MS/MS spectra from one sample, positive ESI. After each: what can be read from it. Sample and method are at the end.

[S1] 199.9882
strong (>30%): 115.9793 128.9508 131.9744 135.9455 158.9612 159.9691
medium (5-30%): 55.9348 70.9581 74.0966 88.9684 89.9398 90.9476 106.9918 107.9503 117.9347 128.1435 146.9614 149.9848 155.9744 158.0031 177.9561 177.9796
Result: Likely inorganic or metal-containing ion. It comes off at 33 s.

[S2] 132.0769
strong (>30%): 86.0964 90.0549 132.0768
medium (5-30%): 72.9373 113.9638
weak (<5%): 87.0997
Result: The ion is C4H10N3O2+. It comes off at 27 s.

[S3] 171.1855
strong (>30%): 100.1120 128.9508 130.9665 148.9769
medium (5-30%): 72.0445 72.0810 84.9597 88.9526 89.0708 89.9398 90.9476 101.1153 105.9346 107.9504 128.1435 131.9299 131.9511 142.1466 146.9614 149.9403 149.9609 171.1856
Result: Ion C10H23N2+, likely [M+H]+ of C10H22N2; structure open. Some main peaks are unassigned, so the spectrum may be mixed. It comes off at 31 s.

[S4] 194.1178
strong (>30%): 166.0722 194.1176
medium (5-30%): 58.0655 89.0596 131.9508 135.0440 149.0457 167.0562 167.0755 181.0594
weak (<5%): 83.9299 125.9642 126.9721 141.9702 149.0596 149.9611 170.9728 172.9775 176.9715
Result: The ion is C11H16NO2+. This scan alone may not settle the call. Some main peaks are unassigned, so the spectrum may be mixed. It comes off at 29 s.

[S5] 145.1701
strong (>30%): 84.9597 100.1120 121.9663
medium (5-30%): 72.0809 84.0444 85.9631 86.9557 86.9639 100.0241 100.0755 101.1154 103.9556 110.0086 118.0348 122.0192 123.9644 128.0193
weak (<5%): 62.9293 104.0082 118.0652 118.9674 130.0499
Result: Ion C8H21N2+, likely [M+H]+ of C8H20N2; structure open. Some main peaks are unassigned, so the spectrum may be mixed. It comes off at 32 s.

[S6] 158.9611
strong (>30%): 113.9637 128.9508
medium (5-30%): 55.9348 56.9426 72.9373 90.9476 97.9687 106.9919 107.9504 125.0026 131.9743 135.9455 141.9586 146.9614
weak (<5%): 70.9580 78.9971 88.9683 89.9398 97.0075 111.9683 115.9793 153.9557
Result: Likely inorganic or metal-containing ion. It comes off at 29 s.

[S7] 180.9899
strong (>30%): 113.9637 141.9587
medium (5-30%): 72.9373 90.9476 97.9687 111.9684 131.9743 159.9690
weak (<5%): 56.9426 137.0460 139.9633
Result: Likely inorganic or metal-containing ion. It comes off at 32 s.

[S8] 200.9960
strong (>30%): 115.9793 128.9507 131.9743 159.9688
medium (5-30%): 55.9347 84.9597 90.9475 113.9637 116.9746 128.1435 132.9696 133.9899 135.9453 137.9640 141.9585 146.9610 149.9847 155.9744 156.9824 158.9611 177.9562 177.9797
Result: Likely inorganic or metal-containing ion. It comes off at 30 s.

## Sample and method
Organism: Mus sp.
Acquired on: Q Exactive
Material: large intestine lumen contents
Dataset: Mice GI lumen contents
Keywords: Metabolomics, Mice, Mice GI contents
Accession: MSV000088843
